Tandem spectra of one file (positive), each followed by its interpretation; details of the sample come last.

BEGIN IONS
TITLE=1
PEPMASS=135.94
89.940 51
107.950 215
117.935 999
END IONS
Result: Reads as inorganic or metal-containing ion. Retention time: 363 s.

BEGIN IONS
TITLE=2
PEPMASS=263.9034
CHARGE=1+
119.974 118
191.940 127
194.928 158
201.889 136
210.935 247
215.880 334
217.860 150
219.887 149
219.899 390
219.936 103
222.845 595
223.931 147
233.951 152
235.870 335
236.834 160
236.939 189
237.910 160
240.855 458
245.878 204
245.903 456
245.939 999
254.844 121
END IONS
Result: Reads as inorganic or metal-containing ion. Retention time: 369 s.

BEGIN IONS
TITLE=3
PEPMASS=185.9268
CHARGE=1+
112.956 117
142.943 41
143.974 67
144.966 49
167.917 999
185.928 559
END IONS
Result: Reads as inorganic or metal-containing ion. Retention time: 364 s.

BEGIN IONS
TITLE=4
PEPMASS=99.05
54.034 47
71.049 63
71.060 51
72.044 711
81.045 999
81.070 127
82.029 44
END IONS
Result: No formula scored well. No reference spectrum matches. Retention time: 384 s.

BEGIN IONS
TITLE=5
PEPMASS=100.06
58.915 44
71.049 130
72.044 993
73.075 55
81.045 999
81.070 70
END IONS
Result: No formula scored well. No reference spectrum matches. Retention time: 374 s.

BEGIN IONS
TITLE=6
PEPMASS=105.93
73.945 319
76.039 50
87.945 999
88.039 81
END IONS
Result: Reads as inorganic or metal-containing ion. Retention time: 430 s.

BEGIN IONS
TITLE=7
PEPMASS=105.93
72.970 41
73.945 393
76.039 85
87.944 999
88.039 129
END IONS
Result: Reads as inorganic or metal-containing ion. Retention time: 329 s.

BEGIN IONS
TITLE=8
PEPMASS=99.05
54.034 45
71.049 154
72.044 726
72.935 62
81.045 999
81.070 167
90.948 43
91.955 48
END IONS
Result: No formula scored well. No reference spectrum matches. Retention time: 449 s.

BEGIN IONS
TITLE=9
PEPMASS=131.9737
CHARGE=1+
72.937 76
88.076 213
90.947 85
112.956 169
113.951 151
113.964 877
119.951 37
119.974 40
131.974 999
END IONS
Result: No formula scored well. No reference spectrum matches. Retention time: 417 s.

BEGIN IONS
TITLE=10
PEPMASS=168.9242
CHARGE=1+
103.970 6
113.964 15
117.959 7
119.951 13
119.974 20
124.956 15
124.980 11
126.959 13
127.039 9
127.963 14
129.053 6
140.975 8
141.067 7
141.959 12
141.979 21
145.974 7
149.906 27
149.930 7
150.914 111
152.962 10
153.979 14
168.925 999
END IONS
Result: Reads as inorganic or metal-containing ion. Retention time: 387 s.

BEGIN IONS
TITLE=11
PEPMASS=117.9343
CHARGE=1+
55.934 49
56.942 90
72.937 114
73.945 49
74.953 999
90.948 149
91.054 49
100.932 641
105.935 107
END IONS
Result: Reads as inorganic or metal-containing ion. Retention time: 441 s.

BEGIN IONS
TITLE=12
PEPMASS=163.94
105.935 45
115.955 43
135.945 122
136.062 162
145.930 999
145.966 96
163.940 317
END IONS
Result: Reads as inorganic or metal-containing ion. Retention time: 447 s.

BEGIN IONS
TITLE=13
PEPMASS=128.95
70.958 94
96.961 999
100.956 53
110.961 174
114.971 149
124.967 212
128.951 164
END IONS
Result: Reads as inorganic or metal-containing ion. Retention time: 435 s.

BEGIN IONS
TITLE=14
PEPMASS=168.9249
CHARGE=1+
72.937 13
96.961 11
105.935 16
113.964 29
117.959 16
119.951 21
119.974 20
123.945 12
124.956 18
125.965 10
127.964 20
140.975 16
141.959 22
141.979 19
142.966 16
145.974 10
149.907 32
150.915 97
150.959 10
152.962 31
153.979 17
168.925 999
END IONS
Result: Reads as inorganic or metal-containing ion. Retention time: 355 s.

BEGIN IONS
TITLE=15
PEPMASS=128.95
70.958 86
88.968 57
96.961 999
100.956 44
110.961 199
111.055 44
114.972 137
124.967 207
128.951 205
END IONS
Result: Reads as inorganic or metal-containing ion. Retention time: 391 s.

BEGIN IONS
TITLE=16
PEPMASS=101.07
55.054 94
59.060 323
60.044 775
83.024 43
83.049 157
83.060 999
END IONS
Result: No formula scored well. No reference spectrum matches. Retention time: 383 s.

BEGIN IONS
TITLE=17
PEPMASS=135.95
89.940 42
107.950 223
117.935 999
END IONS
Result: Reads as inorganic or metal-containing ion. Retention time: 332 s.

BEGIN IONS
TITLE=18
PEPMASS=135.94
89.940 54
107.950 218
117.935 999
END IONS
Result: Reads as inorganic or metal-containing ion. Retention time: 429 s.

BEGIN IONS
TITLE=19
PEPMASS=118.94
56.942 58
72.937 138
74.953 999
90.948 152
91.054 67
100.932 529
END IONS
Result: Reads as inorganic or metal-containing ion. Retention time: 366 s.

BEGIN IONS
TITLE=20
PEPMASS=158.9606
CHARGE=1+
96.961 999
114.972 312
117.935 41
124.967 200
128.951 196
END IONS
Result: Reads as inorganic or metal-containing ion. Retention time: 386 s.

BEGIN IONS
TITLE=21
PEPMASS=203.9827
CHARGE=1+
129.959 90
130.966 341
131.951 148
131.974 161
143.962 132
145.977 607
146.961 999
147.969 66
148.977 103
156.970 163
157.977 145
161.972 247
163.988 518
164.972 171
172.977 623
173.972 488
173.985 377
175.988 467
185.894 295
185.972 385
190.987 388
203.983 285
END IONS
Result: Reads as inorganic or metal-containing ion. Retention time: 342 s.

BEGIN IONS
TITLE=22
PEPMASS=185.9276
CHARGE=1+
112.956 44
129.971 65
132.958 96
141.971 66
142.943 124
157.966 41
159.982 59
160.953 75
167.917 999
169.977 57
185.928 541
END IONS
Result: Reads as inorganic or metal-containing ion. Retention time: 435 s.

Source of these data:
Source given for the study: environmental samples
Instrument: LTQ Orbitrap Velos Pro
Preparation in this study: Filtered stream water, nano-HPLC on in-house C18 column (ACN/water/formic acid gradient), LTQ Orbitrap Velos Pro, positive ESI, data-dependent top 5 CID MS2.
Sample metadata: setting: West Elk stream; treatment: DBNPA biocide; time: day 14; microcosm type: biotic; health: hydraulic fracturing unimpacted; material: stream water
Data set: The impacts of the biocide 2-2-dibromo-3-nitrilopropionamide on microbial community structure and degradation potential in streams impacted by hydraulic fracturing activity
